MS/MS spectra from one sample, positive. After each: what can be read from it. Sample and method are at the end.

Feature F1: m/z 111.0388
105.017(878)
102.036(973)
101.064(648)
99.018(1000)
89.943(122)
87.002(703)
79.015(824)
Unassigned. Eluted at 343 s.

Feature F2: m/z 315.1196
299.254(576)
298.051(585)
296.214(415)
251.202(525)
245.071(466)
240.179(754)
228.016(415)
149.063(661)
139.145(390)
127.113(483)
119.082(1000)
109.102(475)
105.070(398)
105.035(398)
Best ion formula, uncertain: C18H19O5+. A better scan would help confirm this. Much of the strong signal is not assigned to this ion. Eluted at 344 s.

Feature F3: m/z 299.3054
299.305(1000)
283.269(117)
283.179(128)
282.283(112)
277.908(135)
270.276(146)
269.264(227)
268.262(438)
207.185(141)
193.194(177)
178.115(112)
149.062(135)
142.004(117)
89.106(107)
Best ion formula, uncertain: C18H39N2O+. Eluted at 326 s.

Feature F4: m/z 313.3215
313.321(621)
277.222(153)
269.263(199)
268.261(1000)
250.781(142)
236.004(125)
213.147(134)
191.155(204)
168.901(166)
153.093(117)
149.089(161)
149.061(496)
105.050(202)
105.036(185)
Best ion formula, uncertain: C19H41N2O+. A better scan would help confirm this. Much of the strong signal is not assigned to this ion. Eluted at 332 s.

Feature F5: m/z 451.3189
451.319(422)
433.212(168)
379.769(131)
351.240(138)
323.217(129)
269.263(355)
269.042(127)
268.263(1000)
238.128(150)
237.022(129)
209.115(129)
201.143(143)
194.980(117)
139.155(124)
Best ion formula, uncertain: C22H47N2O5S+. A better scan would help confirm this. Eluted at 322 s.

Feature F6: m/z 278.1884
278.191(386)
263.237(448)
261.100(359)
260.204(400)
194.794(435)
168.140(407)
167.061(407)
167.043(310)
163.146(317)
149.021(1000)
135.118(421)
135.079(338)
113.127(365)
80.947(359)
Best ion formula, uncertain: C20H24N+. A better scan would help confirm this. Much of the strong signal is not assigned to this ion. Eluted at 352 s.

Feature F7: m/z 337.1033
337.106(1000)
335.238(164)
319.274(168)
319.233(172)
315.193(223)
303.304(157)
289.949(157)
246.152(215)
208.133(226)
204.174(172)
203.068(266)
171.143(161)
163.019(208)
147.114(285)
Best ion formula, uncertain: C18H18NaO5+. Another ion of the same compound would help confirm this. Eluted at 344 s.

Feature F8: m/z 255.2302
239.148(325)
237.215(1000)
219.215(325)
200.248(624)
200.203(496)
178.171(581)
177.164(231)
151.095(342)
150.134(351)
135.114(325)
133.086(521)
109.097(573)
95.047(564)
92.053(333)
Best ion formula, uncertain: C16H31O2+. A better scan would help confirm this. Much of the strong signal is not assigned to this ion. Eluted at 357 s.

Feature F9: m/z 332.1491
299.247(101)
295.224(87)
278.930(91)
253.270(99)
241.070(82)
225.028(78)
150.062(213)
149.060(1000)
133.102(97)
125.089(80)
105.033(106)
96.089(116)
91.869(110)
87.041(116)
Best ion formula, uncertain: C18H22NO5+. Eluted at 342 s.
Peaks:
- 149.060: C9H9O2+
- 133.102: C10H13+
- 105.033: C7H5O+

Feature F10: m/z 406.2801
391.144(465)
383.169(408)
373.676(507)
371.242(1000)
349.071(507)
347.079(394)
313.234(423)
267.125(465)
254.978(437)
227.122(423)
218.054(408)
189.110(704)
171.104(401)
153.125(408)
Composition C20H40NO7+; not identified further. A better scan would help confirm this. Much of the strong signal is not assigned to this ion. Eluted at 343 s.

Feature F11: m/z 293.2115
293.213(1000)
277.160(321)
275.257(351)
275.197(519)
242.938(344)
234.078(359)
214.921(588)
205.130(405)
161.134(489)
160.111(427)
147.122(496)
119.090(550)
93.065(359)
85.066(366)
Best ion formula, uncertain: C18H29O3+. This spectrum alone may not be enough to confirm it. Much of the strong signal is not assigned to this ion. Eluted at 350 s.

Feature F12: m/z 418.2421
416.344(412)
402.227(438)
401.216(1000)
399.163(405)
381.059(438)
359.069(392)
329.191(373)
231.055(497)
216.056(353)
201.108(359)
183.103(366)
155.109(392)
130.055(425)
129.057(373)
Best ion formula, uncertain: C20H36NO8+. This spectrum alone may not be enough to confirm it. Much of the strong signal is not assigned to this ion. Eluted at 312 s.

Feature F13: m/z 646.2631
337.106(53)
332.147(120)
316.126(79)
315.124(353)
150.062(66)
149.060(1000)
Likely Diethylene glycol dibenzoate, O=C(OCCOCCOC(=O)c1ccccc1)c1ccccc1 (C18H18O5, [2M+NH4]+). Another ion of the same compound would help confirm this. Eluted at 336 s.
Peaks:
- 337.106: C20H17O5+
- 332.147: C18H22NO5+
- 315.124: C18H19O5+
- 149.060: C9H9O2+ (*CCOC(=O)c1ccccc1)

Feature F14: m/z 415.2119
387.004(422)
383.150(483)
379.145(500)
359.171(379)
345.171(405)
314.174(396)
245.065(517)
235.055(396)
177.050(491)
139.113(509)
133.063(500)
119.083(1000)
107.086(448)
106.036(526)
Composition C24H31O6+; not identified further. A better scan would help confirm this. Much of the strong signal is not assigned to this ion. Eluted at 327 s.

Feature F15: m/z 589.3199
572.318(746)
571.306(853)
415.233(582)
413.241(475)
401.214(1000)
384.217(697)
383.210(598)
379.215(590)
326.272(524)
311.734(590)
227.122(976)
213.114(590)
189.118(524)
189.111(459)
Best ion formula, uncertain: C29H49O12+. Another ion of the same compound would help confirm this. Eluted at 312 s.

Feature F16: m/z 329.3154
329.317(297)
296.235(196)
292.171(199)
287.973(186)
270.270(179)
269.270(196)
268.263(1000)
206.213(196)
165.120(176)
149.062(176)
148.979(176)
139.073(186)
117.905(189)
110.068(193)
Best ion formula, uncertain: C19H41N2O2+. A better scan would help confirm this. Much of the strong signal is not assigned to this ion. Eluted at 331 s.

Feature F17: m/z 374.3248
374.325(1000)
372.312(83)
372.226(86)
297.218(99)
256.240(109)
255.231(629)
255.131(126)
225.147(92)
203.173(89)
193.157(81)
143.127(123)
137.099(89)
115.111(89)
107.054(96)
Best ion formula, uncertain: C21H44NO4+. A better scan would help confirm this. Eluted at 345 s.

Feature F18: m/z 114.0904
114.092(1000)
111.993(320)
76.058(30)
Best ion formula, uncertain: C6H12NO+. A better scan would help confirm this. Eluted at 346 s.

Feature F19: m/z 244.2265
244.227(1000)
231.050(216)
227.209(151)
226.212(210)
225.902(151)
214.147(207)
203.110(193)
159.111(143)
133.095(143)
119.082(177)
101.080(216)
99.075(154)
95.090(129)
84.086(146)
Best ion formula, uncertain: C14H30NO2+. A better scan would help confirm this. Much of the strong signal is not assigned to this ion. Eluted at 329 s.

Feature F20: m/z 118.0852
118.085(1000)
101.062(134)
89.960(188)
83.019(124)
Composition C5H12NO2+; not identified further. A better scan would help confirm this. Eluted at 344 s.

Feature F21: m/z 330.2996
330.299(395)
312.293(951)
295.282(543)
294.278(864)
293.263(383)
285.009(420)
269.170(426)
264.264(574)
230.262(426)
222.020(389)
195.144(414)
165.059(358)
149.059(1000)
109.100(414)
Best ion formula, uncertain: C19H40NO3+. Much of the strong signal is not assigned to this ion. Eluted at 315 s.

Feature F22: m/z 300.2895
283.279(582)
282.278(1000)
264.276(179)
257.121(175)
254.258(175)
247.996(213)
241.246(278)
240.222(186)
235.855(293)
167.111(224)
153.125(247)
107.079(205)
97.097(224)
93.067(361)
Composition C18H38NO2+; not identified further. Much of the strong signal is not assigned to this ion. Eluted at 341 s.

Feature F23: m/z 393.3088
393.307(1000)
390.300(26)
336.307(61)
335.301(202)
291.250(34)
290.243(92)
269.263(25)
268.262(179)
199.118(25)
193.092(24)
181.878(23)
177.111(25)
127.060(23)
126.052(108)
Tentatively Myristamidopropyl betaine, CCCCCCCCCCCCCC(=O)NCCC[N+](C)(C)CC(=O)[O-] or a related isomer (C21H42N2O3, [M+Na]+). Eluted at 322 s.
Chance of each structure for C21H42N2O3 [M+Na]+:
- Myristamidopropyl betaine, CCCCCCCCCCCCCC(=O)NCCC[N+](C)(C)CC(=O)[O-] 0.43
- something else 0.57
Peaks:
- 393.307: C21H42N2NaO3+ precursor
- 335.301: C19H40N2NaO+ (C2H2O2 lost)
- 290.243: C17H33NNaO+
- 268.262: C17H34NO+
- 126.052: C4H9NNaO2+

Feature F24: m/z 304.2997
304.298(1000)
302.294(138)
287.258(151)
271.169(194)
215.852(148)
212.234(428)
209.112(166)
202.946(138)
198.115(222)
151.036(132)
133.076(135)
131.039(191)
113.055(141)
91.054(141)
Best ion formula, uncertain: C21H38N+. Much of the strong signal is not assigned to this ion. Eluted at 354 s.

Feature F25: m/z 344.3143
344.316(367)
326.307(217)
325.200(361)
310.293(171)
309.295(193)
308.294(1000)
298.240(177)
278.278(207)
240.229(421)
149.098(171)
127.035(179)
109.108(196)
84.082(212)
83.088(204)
Best ion formula, uncertain: C20H42NO3+. Much of the strong signal is not assigned to this ion. Eluted at 331 s.

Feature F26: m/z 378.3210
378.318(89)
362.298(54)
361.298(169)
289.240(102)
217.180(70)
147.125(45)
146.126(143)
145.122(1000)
Best ion formula, uncertain: C20H44NO5+. A better scan would help confirm this. Eluted at 354 s.
Peaks:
- 378.318: C20H44NO5+ precursor
- 361.298: C20H41O5+ (NH3 lost)
- 217.180: C12H25O3+
- 145.122: C8H17O2+

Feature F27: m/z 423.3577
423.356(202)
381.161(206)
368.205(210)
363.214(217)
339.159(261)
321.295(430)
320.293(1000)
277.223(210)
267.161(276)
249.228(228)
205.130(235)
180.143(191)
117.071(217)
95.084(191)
Best ion formula, uncertain: C25H47N2O3+. A better scan would help confirm this. Much of the strong signal is not assigned to this ion. Eluted at 347 s.

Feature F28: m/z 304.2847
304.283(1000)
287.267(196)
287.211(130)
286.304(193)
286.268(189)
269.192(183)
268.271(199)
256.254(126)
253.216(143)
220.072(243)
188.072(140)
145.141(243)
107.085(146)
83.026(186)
Best ion formula, uncertain: C17H38NO3+. A better scan would help confirm this. Much of the strong signal is not assigned to this ion. Eluted at 311 s.

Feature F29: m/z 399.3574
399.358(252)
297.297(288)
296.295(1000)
Likely pendecamaine, CCCCCCCCCCCCCCCC(=O)NCCC[N+](C)(C)CC(=O)[O-] or a close isomer (C23H46N2O3, [M+H]+). Class: Carboxylic acids and derivatives. Eluted at 357 s.
Chance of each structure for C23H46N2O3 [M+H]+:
- pendecamaine, CCCCCCCCCCCCCCCC(=O)NCCC[N+](C)(C)CC(=O)[O-] 0.80
- something else 0.20
Peaks:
- 399.358: C23H47N2O3+ precursor
- 296.295: C19H38NO+

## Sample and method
Sample origin: Homo sapiens
Mass spectrometer: maXis
Material: skin swab, Arm
Treatment: personal products resumed
Time: week 9
Method: C18 positive ESI, maXis Q-TOF
Clinical group: healthy
Dataset: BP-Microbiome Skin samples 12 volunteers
